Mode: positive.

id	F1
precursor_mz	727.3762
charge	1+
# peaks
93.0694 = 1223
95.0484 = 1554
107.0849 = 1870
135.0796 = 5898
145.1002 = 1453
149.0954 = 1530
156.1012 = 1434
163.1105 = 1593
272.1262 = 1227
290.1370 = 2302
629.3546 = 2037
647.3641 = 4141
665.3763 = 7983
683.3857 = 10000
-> Neutral losses: CO2 to 683.3857. Fragments with one fitting formula: 163.1105 C11H15O+, 149.0954 C10H13O+, 135.0796 C9H11O+, 107.0849 C8H11+, 95.0484 C6H7O+. tR 7.1 min.

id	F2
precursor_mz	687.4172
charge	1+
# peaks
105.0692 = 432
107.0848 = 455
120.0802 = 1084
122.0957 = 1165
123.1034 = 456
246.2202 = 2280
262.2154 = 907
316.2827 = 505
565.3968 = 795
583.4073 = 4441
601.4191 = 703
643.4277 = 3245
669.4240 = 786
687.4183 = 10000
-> Candidate ion formulas, none certain: C38H59N2O9+ (score 0.21, explains 88%). Neutral losses: CO2 to 643.4277, C3H2O3 to 601.4191. Fragments with one fitting formula: 122.0957 C8H12N+, 120.0802 C8H10N+, 107.0848 C8H11+, 105.0692 C8H9+. tR 6.8 min.

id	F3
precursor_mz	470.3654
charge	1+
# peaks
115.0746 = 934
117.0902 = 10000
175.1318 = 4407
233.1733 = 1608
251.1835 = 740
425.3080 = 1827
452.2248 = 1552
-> Neutral losses: C2H7N to 425.3080. Fragments with one fitting formula: 117.0902 C6H13O2+, 115.0746 C6H11O2+. tR 6.7 min.

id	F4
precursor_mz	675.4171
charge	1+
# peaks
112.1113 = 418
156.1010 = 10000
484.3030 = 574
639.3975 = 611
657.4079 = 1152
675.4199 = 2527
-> Likely formula C37H58N2O9 ([M+H]+, ion C37H59N2O9+). Another ion of the same compound would help confirm this. tR 6.8 min.

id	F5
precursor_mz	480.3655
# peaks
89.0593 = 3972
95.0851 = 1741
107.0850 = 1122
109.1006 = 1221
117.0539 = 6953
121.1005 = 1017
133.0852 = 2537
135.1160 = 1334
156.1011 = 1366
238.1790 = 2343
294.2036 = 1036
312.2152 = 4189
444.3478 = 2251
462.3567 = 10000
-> Ion formula C28H50NO5+; adduct and structure open. tR 7.1 min.

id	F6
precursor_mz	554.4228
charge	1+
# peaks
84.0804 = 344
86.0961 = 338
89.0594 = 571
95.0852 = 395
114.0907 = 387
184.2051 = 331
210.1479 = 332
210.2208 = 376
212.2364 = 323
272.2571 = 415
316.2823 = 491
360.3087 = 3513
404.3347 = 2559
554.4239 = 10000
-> Likely formula C28H59NO9 ([M+H]+, ion C28H60NO9+). tR 6.8 min.
Structure candidates for C28H59NO9 [M+H]+, most likely first: CCCCCCCCCCN(CCOCCOCCOCCO)CCOCCOCCOCCOCCO (in silico): 21%; not listed: 79%

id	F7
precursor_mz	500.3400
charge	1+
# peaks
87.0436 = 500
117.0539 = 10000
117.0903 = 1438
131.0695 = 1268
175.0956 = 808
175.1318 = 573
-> Likely formula C23H46O10 ([M+NH4]+, ion C23H50NO10+). This scan alone may not settle the call. tR 7.1 min.
Structure candidates for C23H46O10 [M+NH4]+, most likely first: CC(O)COC(C)COC(C)COC(C)COC(C)COC(C)COC(C)COCC(=O)O (in silico): 10%; CC(CO)OCC(C)OCC(C)OCC(C)OCC(C)OCC(C)OCC(C)OCC(=O)O (in silico): 4%; not listed: 86%

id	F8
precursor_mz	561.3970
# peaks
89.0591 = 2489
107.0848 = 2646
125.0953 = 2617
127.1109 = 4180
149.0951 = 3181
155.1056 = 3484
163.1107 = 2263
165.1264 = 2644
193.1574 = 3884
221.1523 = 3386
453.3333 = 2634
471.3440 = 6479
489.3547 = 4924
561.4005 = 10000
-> Fragments with one fitting formula: 165.1264 C11H17O+, 155.1056 C9H15O2+, 149.0951 C10H13O+, 127.1109 C8H15O+, 107.0848 C8H11+. tR 6.6 min.

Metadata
Source given for the study: environmental samples
Instrument: Q Exactive
Preparation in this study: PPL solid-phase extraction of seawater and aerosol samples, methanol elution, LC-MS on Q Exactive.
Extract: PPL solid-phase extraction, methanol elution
Time: bloom 2B
Study: IIN - MART2018 Sea Spray Aerosol
